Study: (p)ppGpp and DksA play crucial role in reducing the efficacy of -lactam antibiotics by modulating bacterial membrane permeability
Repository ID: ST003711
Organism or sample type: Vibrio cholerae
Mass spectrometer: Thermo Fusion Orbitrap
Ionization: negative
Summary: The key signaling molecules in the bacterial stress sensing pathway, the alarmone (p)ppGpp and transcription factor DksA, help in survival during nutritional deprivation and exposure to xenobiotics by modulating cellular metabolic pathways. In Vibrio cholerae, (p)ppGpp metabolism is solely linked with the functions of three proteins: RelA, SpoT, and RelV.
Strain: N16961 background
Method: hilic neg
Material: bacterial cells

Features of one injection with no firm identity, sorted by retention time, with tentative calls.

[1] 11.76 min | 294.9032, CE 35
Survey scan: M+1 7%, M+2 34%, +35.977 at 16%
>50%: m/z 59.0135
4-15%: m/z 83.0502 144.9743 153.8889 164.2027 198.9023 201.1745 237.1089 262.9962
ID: Likely salt cluster ion: C4H6O8ClK2-. A better scan would help confirm this.

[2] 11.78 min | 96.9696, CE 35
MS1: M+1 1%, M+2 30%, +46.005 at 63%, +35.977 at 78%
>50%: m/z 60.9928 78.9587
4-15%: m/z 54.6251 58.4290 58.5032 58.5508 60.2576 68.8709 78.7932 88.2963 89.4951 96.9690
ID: Ion CH2ClO3-, likely [M-H]- of CH3ClO3; structure open. A better scan would help confirm this.
Chance of each structure: chloromethanetriol, OC(O)(O)Cl as [M-H]- 0.28; Carbonic acid, O=C(O)O as [M+Cl]- 0.09; other 0.63
Peak assignments: 60.9928: CHO3- (loss of HCl); 78.9587: CClO2- (loss of H2O); 96.9690: CH2ClO3- (precursor)

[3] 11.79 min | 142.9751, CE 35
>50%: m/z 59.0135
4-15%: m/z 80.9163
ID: Tentative composition C2H4ClO5-. This ion alone may not settle the call. The spectrum may be mixed.

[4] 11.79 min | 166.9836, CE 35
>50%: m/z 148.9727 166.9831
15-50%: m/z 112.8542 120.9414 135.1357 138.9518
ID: Reads as inorganic or metal-containing ion.

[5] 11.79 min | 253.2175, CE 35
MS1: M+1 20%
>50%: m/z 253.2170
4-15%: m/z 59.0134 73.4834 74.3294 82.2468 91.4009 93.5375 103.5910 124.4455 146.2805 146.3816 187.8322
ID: Tentative composition C16H29O2-. A better scan would help confirm this.

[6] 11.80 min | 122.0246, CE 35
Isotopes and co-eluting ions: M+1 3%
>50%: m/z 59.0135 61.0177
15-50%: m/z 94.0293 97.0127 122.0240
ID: The ion is C6H4NO2-. A better scan would help confirm this.

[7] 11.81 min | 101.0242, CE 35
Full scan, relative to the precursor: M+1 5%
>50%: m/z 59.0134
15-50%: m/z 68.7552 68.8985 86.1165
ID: The ion is C4H5O3-. A better scan would help confirm this.
Peak assignments: 59.0134: C2H3O2- (loss of C2H2O)

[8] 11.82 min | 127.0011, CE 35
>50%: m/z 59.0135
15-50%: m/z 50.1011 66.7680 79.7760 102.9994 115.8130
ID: Ion C3H4NaO4-, likely [M+Na-2H]- of C3H6O4; structure open. This ion alone may not settle the call.
Peak assignments: 59.0135: C2H3O2- (loss of CHNaO2)

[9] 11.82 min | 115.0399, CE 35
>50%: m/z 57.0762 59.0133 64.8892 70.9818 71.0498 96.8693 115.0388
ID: Tentative composition C5H7O3-. Some main peaks are unassigned, so the spectrum may be mixed. The spectrum may be mixed.

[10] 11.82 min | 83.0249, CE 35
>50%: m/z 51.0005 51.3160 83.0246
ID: Tentative composition C3H3N2O-. A better scan would help confirm this. Some main peaks are unassigned, so the spectrum may be mixed.

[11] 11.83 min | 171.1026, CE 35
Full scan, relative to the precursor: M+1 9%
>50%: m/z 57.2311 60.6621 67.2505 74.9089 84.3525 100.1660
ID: The ion is C9H15O3-. A better scan would help confirm this. Some main peaks are unassigned, so the spectrum may be mixed.

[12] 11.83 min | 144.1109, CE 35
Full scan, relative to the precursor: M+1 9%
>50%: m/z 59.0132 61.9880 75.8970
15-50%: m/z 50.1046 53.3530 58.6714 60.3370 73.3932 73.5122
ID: Tentative composition C8H15O2-. What was isolated is the M+1 isotope of that ion.

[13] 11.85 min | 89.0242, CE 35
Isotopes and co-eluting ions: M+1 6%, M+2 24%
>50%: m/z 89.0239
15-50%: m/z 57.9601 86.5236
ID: The ion is C3H5O3-. May be an in-source fragment.

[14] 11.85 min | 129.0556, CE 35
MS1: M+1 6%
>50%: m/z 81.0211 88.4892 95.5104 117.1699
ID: Tentative composition C6H9O3-. A better scan would help confirm this. Some main peaks are unassigned, so the spectrum may be mixed.

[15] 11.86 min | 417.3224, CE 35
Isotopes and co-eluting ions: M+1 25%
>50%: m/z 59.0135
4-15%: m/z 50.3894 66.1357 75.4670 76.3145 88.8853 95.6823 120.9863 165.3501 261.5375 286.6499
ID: The ion is C23H45O6-.
Peak assignments: 59.0135: C2H3O2-

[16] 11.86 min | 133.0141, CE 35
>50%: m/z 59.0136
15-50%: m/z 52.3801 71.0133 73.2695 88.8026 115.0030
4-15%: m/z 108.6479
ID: The ion is C4H5O5-. The spectrum may be mixed.
Peak assignments: 59.0136: C2H3O2- (loss of C2H2O3); 71.0133: C3H3O2- (loss of CH2O3); 115.0030: C4H3O4- (loss of H2O)

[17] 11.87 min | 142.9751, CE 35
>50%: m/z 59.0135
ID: Tentative composition C2H4ClO5-. This ion alone may not settle the call. The spectrum may be mixed.

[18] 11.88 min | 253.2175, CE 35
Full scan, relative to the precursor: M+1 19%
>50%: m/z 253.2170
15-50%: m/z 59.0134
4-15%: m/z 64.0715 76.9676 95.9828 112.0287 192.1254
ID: Tentative composition C16H29O2-.

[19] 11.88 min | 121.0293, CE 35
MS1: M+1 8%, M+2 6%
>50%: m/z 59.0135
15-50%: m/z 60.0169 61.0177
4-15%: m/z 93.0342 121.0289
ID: Ion C7H5O2-, likely [M-H]- of C7H6O2; structure open.

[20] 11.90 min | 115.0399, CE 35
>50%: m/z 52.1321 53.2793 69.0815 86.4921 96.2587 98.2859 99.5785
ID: Tentative composition C5H7O3-. A better scan would help confirm this. Some main peaks are unassigned, so the spectrum may be mixed. The spectrum may be mixed.

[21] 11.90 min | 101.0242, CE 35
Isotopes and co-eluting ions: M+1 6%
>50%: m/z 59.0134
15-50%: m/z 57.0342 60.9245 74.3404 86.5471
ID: Tentative composition C4H5O3-.
Peak assignments: 57.0342: C3H5O- (loss of CO2); 59.0134: C2H3O2- (loss of C2H2O)

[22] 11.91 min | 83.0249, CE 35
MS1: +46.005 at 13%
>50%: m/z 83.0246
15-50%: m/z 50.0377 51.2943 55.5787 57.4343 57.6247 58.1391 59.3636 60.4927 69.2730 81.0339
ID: Tentative composition C3H3N2O-. A better scan would help confirm this. Some main peaks are unassigned, so the spectrum may be mixed.

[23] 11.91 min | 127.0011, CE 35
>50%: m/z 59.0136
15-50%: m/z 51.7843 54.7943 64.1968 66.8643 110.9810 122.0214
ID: Tentative composition C3H4NaO4-. This ion alone may not settle the call. Some main peaks are unassigned, so the spectrum may be mixed.

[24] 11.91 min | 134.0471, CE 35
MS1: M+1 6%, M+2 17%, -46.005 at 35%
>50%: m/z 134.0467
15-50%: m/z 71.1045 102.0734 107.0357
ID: Tentative composition C5H4N5-.

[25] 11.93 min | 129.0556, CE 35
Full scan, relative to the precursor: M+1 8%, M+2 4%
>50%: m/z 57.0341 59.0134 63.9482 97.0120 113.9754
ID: Tentative composition C6H9O3-. Some main peaks are unassigned, so the spectrum may be mixed.
